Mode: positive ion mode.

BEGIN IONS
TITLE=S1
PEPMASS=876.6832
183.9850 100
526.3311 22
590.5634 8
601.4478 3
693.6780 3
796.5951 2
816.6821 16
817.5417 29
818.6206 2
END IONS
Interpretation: Best ion formula, uncertain: C52H95NO7P+. This scan alone may not settle the call. Some main peaks are unassigned, so the spectrum may be mixed. Eluted at 24.0 min.

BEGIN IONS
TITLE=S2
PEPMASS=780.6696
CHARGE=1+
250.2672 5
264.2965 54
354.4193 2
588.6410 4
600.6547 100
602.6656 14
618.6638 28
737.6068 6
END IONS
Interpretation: Tentatively the lipid HexCer 41:1;O2 (C47H91NO8, [M+H-H2O]+). This scan alone may not settle the call. Confidence 0.67. Eluted at 24.0 min.

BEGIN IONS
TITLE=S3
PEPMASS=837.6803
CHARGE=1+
146.9818 11 C2H5NaO4P+
614.6236 2
632.6350 3
654.6162 100
778.6085 46 C44H86NNaO6P+ loss of C3H9N
837.6820 4 precursor
END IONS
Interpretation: Likely the lipid SM 42:1;O2 (C47H95N2O6P, [M+Na]+). Confidence 0.83. Eluted at 24.1 min.

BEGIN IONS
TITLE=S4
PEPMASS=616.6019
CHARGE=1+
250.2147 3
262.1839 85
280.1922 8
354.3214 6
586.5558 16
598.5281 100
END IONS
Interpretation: Ion formula C41H78NO2+; adduct and structure open. This scan alone may not settle the call. Some main peaks are unassigned, so the spectrum may be mixed. Eluted at 24.2 min.

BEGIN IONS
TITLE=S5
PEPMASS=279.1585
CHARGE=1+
149.0231 100 C8H5O3+
262.1802 3
END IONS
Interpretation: Ion C16H23O4+, likely [M+H]+ of C16H22O4; structure open. Class: Benzene and substituted derivatives. Confidence 0.82. Eluted at 24.2 min.
Structure candidates for C16H22O4 [M+H]+, most likely first: Diisobutyl phthalate, CC(C)COC(=O)c1ccccc1C(=O)OCC(C)C, p=29%; Dibutyl phthalate, CCCCOC(=O)c1ccccc1C(=O)OCCCC, p=7%; Octyl hydrogen phthalate, CCCCCCCCOC(=O)c1ccccc1C(=O)O, p=6%; MEHP, CCCCC(CC)COC(=O)c1ccccc1C(=O)O, p=5%; not listed, p=53%

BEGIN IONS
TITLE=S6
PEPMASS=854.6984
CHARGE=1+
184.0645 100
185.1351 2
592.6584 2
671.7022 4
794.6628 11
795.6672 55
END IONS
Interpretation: Best ion formula, uncertain: C50H97NO7P+. This scan alone may not settle the call. Confidence 0.69. Eluted at 24.3 min.

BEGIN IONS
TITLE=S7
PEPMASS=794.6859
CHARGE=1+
264.2297 60
368.3638 3
602.5947 4
614.6072 100 C38H80NO4+
616.5859 16 C37H78NO5+
632.6067 29
END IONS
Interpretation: Ion C48H92NO7+, likely [M+H-H2O]+ of C48H93NO8; structure open. Class: Sphingolipids. This scan alone may not settle the call. Confidence 0.92. Eluted at 24.4 min.

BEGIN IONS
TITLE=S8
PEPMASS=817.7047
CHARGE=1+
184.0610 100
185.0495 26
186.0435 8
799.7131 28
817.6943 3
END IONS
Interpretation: Best ion formula, uncertain: C47H96N2O6P+. The selected precursor is its M+2 isotope peak. Eluted at 24.4 min.

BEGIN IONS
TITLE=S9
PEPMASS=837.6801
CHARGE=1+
146.9818 10 C2H5NaO4P+
614.6239 2
632.6345 2
654.6160 100
778.6083 43 C44H86NNaO6P+ loss of C3H9N
837.6840 6 precursor
END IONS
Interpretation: Likely the lipid SM 42:1;O2 (C47H95N2O6P, [M+Na]+). Confidence 0.83. Eluted at 24.4 min.

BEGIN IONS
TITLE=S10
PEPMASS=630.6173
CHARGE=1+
252.2688 13 C17H34N+
264.2687 100 C18H34N+
282.2791 20 C18H36NO+
END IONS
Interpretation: Tentatively the lipid Cer 42:2;O2 (C42H81NO3, [M+H-H2O]+). Confidence 0.67. Eluted at 24.5 min.

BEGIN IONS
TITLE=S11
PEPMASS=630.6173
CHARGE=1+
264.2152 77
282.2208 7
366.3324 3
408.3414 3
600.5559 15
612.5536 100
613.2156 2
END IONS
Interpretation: Best ion formula, uncertain: C42H80NO2+. This scan alone may not settle the call. Some main peaks are unassigned, so the spectrum may be mixed. Eluted at 24.5 min.

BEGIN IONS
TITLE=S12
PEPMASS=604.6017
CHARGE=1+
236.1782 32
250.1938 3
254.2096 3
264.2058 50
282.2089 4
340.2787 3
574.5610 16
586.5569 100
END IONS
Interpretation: Ion formula C40H78NO2+; adduct and structure open. This scan alone may not settle the call. Some main peaks are unassigned, so the spectrum may be mixed. Eluted at 24.7 min.

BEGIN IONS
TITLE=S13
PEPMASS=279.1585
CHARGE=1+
128.9537 2
149.0233 100 C8H5O3+
179.9164 2
262.1800 4
264.9202 2
END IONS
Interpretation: Ion C16H23O4+, likely [M+H]+ of C16H22O4; structure open. Class: Benzene and substituted derivatives. Confidence 0.98. Eluted at 24.7 min.
Structure candidates for C16H22O4 [M+H]+, most likely first: Dibutyl phthalate, CCCCOC(=O)c1ccccc1C(=O)OCCCC, p=30%; Diisobutyl phthalate, CC(C)COC(=O)c1ccccc1C(=O)OCC(C)C, p=11%; MEHP, CCCCC(CC)COC(=O)c1ccccc1C(=O)O, p=7%; Octyl hydrogen phthalate, CCCCCCCCOC(=O)c1ccccc1C(=O)O, p=5%; not listed, p=47%

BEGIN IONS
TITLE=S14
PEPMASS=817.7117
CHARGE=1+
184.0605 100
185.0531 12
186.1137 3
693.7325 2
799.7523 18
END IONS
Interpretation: Best ion formula, uncertain: C47H98N2O6P+. This scan alone may not settle the call. Eluted at 24.8 min.

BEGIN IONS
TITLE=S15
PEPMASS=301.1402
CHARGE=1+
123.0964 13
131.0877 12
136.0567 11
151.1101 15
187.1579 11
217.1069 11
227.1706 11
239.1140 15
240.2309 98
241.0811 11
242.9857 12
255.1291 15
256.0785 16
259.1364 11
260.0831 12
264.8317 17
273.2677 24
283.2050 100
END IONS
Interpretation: Best ion formula, uncertain: C16H22NaO4+. This scan alone may not settle the call. Eluted at 24.9 min.

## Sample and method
Sample origin: Homo sapiens
Instrument: LTQ Velos ETD
This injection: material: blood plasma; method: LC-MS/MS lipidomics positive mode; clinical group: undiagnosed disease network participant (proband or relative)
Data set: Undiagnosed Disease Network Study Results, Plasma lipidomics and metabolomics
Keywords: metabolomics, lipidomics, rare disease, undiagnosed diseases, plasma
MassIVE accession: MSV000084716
